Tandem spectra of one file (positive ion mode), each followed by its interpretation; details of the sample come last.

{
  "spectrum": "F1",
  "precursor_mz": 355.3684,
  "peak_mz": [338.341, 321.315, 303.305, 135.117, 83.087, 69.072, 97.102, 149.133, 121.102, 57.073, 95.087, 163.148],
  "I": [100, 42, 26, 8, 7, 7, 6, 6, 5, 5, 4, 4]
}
Main product ions: 338.341 C22H44NO+, 163.148 C12H19+, 149.133 C11H17+, 135.117 C10H15+, 121.102 C9H13+. Tentative composition C22H47N2O+. It comes off at 275 s.

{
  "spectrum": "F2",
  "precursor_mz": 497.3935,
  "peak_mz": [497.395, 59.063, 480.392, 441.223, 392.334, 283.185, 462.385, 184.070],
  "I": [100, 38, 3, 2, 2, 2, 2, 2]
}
Composition C28H53N2O5+; not identified further. Another ion of the same compound would help confirm this. It comes off at 248 s.

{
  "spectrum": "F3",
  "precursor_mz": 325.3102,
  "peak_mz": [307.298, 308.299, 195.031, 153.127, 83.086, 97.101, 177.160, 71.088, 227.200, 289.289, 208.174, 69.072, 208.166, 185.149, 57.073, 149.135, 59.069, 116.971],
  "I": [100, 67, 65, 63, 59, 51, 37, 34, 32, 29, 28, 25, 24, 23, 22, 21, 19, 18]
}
Mass differences fit 2 H2O to 289.289. Composition C21H41O2+; not identified further. It comes off at 249 s.

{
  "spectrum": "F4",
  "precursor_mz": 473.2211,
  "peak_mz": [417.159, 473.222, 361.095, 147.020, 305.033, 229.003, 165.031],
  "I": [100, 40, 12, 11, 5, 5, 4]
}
Mass differences fit C4H8 to 417.159. Formula candidates: C23H39O6P2+ (score 0.28, explains 100%). It comes off at 284 s.

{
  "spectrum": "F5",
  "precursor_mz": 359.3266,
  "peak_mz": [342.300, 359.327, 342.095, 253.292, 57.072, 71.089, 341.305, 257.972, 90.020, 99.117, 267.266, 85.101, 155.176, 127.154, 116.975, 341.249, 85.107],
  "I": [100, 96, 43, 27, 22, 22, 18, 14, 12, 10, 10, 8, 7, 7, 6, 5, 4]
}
Likely formula C20H39NO3 ([M+NH4]+, ion C20H43N2O3+). It comes off at 252 s.

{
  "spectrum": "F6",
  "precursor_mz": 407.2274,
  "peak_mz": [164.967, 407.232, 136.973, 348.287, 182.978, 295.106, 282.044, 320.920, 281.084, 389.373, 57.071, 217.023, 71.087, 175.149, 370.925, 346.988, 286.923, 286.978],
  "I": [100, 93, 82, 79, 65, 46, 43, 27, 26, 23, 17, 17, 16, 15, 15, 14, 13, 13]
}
Tentatively CCCCC(CC)COC(=O)CSSCC(=O)OCC(CC)CCCC (C20H38O4S2, [M+H]+). It comes off at 247 s.

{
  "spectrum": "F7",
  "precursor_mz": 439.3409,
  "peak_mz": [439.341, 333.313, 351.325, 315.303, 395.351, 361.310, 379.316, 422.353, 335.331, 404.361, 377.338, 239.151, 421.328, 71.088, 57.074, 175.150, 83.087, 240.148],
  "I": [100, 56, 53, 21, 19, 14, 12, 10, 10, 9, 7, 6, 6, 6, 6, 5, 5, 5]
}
Mass differences fit CO2 to 395.351. Tentative composition C26H47O5+. A better scan would help confirm this. It comes off at 245 s.

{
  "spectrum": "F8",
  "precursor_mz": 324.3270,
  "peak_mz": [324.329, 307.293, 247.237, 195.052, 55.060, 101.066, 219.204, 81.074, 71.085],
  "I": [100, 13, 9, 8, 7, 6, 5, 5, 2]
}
Tentative composition C21H42NO+. A better scan would help confirm this. It comes off at 251 s.

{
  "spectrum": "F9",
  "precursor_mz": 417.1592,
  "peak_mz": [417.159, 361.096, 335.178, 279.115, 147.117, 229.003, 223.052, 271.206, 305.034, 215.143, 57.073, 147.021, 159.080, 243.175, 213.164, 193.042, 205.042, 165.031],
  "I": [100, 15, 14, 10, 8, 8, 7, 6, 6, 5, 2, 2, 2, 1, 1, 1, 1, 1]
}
Mass differences fit C4H8 to 361.096. Fragments: 361.096 C15H23O6P2+, 335.178 C19H28O3P+, 279.115 C15H20O3P+. Likely formula C19H30O6P2 ([M+H]+, ion C19H31O6P2+). It comes off at 284 s.
Candidates for C19H30O6P2 [M+H]+, with the chance of each: CC(C)(C)c1ccc(OP2OCC3(COP(O)OC3)CO2)c(C(C)(C)C)c1, p=0.49 | none of these, p=0.51

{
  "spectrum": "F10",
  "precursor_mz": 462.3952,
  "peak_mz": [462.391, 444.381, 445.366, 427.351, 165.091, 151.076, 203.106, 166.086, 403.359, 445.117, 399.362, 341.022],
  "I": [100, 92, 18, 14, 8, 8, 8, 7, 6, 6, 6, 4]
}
Formula candidates: C29H52NO3+ (score 0.88, explains 72%). The first would be C29H51NO3 as [M+H]+. It comes off at 255 s.

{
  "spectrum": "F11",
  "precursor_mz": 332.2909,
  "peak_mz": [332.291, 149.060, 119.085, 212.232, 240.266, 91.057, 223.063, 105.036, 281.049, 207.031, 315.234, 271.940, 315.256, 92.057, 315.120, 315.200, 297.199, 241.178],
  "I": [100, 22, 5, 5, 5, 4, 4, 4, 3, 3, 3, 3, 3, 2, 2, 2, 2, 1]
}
Tentative composition C20H39NNaO+. Another ion of the same compound would help confirm this. It comes off at 224 s.

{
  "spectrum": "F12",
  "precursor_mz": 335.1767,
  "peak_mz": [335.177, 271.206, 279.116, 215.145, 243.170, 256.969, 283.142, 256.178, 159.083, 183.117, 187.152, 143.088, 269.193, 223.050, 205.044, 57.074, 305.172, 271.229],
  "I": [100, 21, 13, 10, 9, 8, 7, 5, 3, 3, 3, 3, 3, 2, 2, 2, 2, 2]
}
Mass differences fit C4H8 to 279.116. It comes off at 283 s.

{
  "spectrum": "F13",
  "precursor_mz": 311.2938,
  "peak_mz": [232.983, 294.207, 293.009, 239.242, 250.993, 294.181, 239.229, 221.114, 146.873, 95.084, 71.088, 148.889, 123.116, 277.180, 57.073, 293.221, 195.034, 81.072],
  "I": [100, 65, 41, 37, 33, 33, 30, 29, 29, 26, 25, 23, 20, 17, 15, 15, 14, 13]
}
Low-mass fragments fit 123.116 C9H15+. It comes off at 242 s.

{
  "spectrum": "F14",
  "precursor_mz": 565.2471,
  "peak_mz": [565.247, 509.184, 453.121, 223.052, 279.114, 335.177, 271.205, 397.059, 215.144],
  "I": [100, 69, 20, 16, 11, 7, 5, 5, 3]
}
Mass differences fit C4H8 to 509.184. Tentative composition C29H43O7P2+. It comes off at 290 s.

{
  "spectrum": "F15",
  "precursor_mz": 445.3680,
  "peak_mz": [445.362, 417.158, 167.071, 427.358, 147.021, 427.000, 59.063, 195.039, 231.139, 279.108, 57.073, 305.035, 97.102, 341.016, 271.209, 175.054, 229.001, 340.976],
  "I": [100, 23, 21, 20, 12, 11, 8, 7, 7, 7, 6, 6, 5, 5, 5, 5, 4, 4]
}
Mass differences fit H2O to 427.358. Low-mass fragments fit 97.102 C7H13+. It comes off at 232 s.

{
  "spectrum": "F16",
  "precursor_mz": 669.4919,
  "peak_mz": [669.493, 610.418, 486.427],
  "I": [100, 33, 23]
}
A weak lead: SM 30:1;O2, C35H71N2O6P, [M+Na]+. It comes off at 266 s.

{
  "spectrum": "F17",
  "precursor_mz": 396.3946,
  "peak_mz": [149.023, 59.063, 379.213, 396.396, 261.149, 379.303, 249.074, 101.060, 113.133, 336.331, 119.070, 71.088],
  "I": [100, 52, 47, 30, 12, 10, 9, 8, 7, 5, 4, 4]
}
Low-mass fragments fit 113.133 C8H17+, 101.060 C5H9O2+. It comes off at 257 s.

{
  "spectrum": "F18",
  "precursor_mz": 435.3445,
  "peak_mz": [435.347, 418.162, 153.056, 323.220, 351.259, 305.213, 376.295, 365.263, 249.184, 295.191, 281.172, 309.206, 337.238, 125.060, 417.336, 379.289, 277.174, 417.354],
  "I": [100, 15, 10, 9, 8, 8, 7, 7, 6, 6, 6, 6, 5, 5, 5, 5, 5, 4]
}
Mass differences fit H2O to 417.336. Tentative composition C27H47O4+. A better scan would help confirm this. It comes off at 278 s.

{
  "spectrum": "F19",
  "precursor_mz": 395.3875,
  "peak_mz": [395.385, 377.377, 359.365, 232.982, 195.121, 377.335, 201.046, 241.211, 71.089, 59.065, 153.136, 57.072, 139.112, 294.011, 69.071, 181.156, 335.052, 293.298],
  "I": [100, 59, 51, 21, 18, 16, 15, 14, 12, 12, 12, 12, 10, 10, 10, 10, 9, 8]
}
Mass differences fit H2O to 377.377. Low-mass fragments fit 139.112 C9H15O+, 69.071 C5H9+. It comes off at 229 s.

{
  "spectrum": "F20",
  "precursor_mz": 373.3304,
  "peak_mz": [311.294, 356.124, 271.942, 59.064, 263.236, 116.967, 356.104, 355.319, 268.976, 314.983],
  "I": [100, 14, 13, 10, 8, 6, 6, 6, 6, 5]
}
Tentatively 2-(2-hydroxyethoxy)ethyl octadecanoate, CCCCCCCCCCCCCCCCCC(=O)OCCOCCO or a related isomer (C22H44O4, [M+H]+). Likely class: Fatty Acyls. It comes off at 254 s.
Candidates for C22H44O4 [M+H]+, with the chance of each: 2-(2-hydroxyethoxy)ethyl octadecanoate, CCCCCCCCCCCCCCCCCC(=O)OCCOCCO, p=0.51 | 2-(2-hydroxyethoxy)ethyl 16-methylheptadecanoate, CC(C)CCCCCCCCCCCCCCC(=O)OCCOCCO, p=0.09 | none of these, p=0.40

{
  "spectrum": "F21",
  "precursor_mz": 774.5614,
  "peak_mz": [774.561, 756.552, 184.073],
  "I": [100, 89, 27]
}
Mass differences fit H2O to 756.552. Main product ions: 756.552 C42H79NO8P+, 184.073 C5H15NO4P+. Probably PC 34:2;O, C42H80NO9P, as [M+H]+. It comes off at 269 s.

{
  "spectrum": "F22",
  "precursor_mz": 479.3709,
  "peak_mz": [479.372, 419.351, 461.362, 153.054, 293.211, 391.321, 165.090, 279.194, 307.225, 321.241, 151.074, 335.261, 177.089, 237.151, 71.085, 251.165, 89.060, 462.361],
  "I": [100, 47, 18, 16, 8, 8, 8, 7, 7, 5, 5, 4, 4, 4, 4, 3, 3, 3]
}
Mass differences fit H2O to 461.362, C2H4O2 to 419.351. Main product ions: 461.362 C29H49O4+, 419.351 C27H47O3+, 293.211 C18H29O3+, 153.054 C8H9O3+. Likely formula C29H50O5 ([M+H]+, ion C29H51O5+). It comes off at 259 s.

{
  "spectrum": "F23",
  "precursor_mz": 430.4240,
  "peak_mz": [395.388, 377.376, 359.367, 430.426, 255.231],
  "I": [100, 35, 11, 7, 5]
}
Mass differences fit H2O + NH3 to 395.388. Likely formula C26H52O3 ([M+NH4]+, ion C26H56NO3+). Likely class: Fatty Acyls. It comes off at 229 s.
Candidates for C26H52O3 [M+NH4]+, with the chance of each: 16-hydroxyhexacosanoic acid, CCCCCCCCCCC(O)CCCCCCCCCCCCCCC(=O)O, p=0.05 | 17-hydroxyhexacosanoic acid, CCCCCCCCCC(O)CCCCCCCCCCCCCCCC(=O)O, p=0.04 | 15-hydroxyhexacosanoic acid, CCCCCCCCCCCC(O)CCCCCCCCCCCCCC(=O)O, p=0.04 | 14-hydroxyhexacosanoic acid, CCCCCCCCCCCCC(O)CCCCCCCCCCCCC(=O)O, p=0.04 | 20-hydroxyhexacosanoic acid, CCCCCCC(O)CCCCCCCCCCCCCCCCCCC(=O)O, p=0.04 | none of these, p=0.79

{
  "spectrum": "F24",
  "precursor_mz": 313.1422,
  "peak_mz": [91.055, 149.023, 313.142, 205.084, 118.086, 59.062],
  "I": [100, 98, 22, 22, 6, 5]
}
Likely Benzyl butyl phthalate, CCCCOC(=O)c1ccccc1C(=O)OCc1ccccc1 or a close isomer (C19H20O4, [M+H]+). Likely class: Benzene and substituted derivatives. A better scan would help confirm this. It comes off at 247 s.
Candidates for C19H20O4 [M+H]+, with the chance of each: Benzyl butyl phthalate, CCCCOC(=O)c1ccccc1C(=O)OCc1ccccc1, p=0.80 | none of these, p=0.20

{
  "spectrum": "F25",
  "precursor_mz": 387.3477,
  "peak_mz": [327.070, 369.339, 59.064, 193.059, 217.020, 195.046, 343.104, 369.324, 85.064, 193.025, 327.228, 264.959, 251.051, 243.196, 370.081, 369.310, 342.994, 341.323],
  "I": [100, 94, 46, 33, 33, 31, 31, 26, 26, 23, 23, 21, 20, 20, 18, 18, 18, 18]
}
Mass differences fit H2O to 369.339. Tentative composition C23H47O4+. A better scan would help confirm this. It comes off at 250 s.

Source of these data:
Species: Homo sapiens
Method: positive mode QTOF
Material: fasted plasma
Clinical group: bipolar disorder (type I)
Study: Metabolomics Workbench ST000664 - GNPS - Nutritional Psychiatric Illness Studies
